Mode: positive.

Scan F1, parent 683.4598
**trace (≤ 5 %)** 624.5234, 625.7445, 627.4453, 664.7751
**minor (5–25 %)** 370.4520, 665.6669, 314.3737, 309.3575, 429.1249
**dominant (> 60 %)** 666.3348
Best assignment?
Composition C40H63N2O7+; not identified further. Another ion of the same compound would help confirm this. Some main peaks are unassigned, so the spectrum may be mixed. tR 41.6 min.

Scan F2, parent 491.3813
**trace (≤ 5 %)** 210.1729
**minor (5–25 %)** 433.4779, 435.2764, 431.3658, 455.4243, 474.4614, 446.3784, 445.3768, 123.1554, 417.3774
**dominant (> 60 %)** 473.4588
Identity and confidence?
Ion formula probably C29H51N2O4+. A better scan would help confirm this. Some main peaks are unassigned, so the spectrum may be mixed. tR 41.7 min.

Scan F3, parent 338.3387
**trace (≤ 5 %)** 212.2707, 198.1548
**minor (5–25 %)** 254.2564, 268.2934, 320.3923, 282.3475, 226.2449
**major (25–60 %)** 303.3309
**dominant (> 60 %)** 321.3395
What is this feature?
Ion formula probably C22H44NO+. A better scan would help confirm this. tR 41.8 min.

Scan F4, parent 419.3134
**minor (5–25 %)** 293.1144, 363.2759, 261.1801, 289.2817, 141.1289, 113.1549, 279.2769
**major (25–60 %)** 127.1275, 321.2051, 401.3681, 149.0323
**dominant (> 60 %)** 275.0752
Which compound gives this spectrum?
Composition C26H43O4+; not identified further. A better scan would help confirm this. Some main peaks are unassigned, so the spectrum may be mixed. tR 41.8 min.

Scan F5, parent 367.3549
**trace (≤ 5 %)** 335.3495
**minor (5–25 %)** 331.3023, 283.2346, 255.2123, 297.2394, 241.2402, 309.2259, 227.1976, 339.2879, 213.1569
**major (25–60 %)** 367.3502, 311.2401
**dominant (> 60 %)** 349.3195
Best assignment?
Ion formula probably C24H47O2+. A better scan would help confirm this. Some main peaks are unassigned, so the spectrum may be mixed. tR 41.9 min.

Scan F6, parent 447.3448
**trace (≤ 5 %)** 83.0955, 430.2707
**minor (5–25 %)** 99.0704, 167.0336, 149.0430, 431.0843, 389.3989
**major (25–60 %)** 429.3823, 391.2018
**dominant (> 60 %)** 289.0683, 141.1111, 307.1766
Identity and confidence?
Ion formula probably C28H47O4+. Some main peaks are unassigned, so the spectrum may be mixed. tR 42.0 min.

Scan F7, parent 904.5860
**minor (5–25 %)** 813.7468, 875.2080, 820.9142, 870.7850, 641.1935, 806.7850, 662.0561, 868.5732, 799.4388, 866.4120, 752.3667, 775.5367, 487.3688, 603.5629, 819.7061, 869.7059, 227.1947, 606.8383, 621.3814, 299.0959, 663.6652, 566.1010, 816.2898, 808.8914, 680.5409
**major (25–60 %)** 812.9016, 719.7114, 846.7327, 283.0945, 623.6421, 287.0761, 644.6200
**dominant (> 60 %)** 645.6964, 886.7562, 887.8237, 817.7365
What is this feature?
Ion formula probably C47H87NO13P+. Some main peaks are unassigned, so the spectrum may be mixed. tR 42.0 min.

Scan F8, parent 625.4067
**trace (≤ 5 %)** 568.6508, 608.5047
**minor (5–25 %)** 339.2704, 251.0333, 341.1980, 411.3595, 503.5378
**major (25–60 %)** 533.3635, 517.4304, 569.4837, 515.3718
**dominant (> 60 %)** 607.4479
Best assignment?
Ion formula probably C38H57O7+. Another ion of the same compound would help confirm this. Some main peaks are unassigned, so the spectrum may be mixed. tR 42.0 min.

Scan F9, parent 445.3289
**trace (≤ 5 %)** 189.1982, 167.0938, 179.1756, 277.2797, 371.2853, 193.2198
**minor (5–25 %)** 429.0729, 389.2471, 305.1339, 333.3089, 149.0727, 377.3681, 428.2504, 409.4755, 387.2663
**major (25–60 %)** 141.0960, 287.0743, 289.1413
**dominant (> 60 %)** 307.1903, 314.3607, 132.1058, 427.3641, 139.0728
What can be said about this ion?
Ion formula probably C28H45O4+. Some main peaks are unassigned, so the spectrum may be mixed. tR 42.0 min.

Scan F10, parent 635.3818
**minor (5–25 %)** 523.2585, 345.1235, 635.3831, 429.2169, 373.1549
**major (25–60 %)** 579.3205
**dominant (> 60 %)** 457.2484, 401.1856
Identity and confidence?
Precursor loses C4H8 to 579.3205. Formula candidates: C39H56O5P+, score 0.41. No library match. tR 42.1 min.

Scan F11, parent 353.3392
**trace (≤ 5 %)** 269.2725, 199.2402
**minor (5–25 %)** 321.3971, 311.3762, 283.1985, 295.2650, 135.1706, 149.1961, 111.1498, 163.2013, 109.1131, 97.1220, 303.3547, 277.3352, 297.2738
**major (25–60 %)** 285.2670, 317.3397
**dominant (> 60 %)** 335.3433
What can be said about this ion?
Composition C23H45O2+; not identified further. A better scan would help confirm this. tR 42.3 min.

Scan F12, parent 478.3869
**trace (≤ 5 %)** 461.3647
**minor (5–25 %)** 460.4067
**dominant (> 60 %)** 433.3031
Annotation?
Ion formula probably C29H52NO4+. A better scan would help confirm this. Some main peaks are unassigned, so the spectrum may be mixed. tR 42.4 min.

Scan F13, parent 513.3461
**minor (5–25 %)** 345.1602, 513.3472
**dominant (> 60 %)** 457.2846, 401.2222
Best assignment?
Ion formula probably C32H50O3P+. Confidence 0.72. tR 42.4 min.
Peaks: m/z 345.1602 C20H26O3P+; m/z 401.2222 C24H34O3P+; m/z 457.2846 C28H42O3P+; m/z 513.3472 precursor
Candidates for C32H49O3P [M+H]+, with the chance of each: CC(C)COp1oc2c(C(C)(C)C)cc(C(C)(C)C)cc2c2cc(C(C)(C)C)cc(C(C)(C)C)c2o1: 0.12; CCCCOp1oc2c(C(C)(C)C)cc(C(C)(C)C)cc2c2cc(C(C)(C)C)cc(C(C)(C)C)c2o1 (in silico): 0.08; CC(C)COp1oc2c(CC(C)C)cc(CC(C)C)cc2c2cc(CC(C)C)cc(CC(C)C)c2o1: 0.04; something else: 0.76

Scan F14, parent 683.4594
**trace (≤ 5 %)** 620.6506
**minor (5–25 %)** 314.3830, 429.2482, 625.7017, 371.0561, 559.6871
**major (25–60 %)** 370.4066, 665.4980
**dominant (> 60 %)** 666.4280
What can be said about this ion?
Composition C40H63N2O7+; not identified further. Another ion of the same compound would help confirm this. tR 42.6 min.

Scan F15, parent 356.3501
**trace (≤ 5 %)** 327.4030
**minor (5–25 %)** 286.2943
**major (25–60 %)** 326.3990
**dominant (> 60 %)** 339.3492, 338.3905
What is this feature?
Composition C22H46NO2+; not identified further. tR 42.7 min.

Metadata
Organism or sample type: Homo sapiens
Mass spectrometer: LTQ Orbitrap Velos
Preparation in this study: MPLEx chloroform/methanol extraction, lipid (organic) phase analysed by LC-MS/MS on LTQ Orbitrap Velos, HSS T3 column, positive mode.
Time: 36 h
Extract: MPLEx chloroform phase (lipids)
Method: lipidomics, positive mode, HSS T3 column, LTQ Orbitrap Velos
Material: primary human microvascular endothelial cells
Treatment: icMERS-CoV infection
Title: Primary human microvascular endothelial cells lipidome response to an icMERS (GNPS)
Keywords: omics, lipidomics, MERS-CoV
